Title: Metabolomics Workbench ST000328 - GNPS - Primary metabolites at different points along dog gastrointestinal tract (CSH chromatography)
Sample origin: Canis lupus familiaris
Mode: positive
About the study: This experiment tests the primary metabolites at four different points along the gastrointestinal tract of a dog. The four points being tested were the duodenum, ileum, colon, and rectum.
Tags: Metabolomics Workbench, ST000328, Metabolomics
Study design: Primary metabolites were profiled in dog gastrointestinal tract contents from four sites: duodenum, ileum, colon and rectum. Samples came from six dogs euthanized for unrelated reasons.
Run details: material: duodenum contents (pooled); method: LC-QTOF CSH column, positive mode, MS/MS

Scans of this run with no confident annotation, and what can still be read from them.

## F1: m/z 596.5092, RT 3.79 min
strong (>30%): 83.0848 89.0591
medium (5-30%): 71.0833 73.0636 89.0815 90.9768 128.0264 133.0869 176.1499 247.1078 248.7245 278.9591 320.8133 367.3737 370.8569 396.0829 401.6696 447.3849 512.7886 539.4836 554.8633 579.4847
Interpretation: Likely formula C32H66O8 ([M+NH4]+, ion C32H70NO8+). (p = 0.73).
Assigned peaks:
  579.4847 C32H67O8+ (NH3 lost)
  83.0848 C6H11+
Possible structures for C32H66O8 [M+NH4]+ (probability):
  CCCCCCCCCCCCCCCCCCOCCOCCOCCOCCOCCOCCOCCO (0.29)
  CCCCCCCCCCOCC(O)COCCOCCOCCOCC(O)COCCCCCCCCCC (0.03)
  none of these (0.68)

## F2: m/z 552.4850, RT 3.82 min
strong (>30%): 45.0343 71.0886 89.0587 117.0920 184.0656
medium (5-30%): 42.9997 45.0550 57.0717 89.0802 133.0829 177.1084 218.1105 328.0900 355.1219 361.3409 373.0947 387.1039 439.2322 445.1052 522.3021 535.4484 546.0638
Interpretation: Tentative composition C30H66NO7+.

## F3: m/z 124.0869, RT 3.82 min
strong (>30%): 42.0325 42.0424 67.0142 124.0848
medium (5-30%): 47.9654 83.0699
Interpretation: Tentative composition C6H10N3+.

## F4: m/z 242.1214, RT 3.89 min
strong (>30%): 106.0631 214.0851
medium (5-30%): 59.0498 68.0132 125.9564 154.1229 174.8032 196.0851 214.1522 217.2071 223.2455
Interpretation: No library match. No confident formula. Fragments with one fitting formula: 154.1229 C9H16NO+, 68.0132 C3H2NO+, 59.0498 C3H7O+.

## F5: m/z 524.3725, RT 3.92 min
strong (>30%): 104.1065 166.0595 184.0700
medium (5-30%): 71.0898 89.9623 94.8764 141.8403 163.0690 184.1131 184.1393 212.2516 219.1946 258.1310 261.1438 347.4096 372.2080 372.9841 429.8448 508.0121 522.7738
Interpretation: Ion formula C26H55NO7P+; adduct and structure open.

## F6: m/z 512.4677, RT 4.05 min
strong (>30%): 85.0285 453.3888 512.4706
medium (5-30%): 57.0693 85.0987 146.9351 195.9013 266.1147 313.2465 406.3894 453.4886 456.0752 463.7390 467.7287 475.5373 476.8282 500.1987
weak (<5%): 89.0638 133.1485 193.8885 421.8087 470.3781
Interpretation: Tentative composition C31H62NO4+. (p = 0.63).
Assigned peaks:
  512.4706 C31H62NO4+ (precursor)
  85.0285 C4H5O2+
  57.0693 C4H9+

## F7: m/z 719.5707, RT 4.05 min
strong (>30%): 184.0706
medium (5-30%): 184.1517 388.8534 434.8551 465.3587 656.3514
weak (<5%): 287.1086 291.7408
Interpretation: Tentative composition C39H80N2O7P+.

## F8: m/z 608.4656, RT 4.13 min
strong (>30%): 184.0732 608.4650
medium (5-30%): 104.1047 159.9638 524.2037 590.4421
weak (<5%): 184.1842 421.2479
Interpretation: Tentatively the lipid LPC 24:0 (C32H66NO7P, [M+H]+). A better scan would help confirm this. (p = 0.67).
Assigned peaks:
  608.4650 C32H67NO7P+ (precursor)
  184.0732 C5H15NO4P+
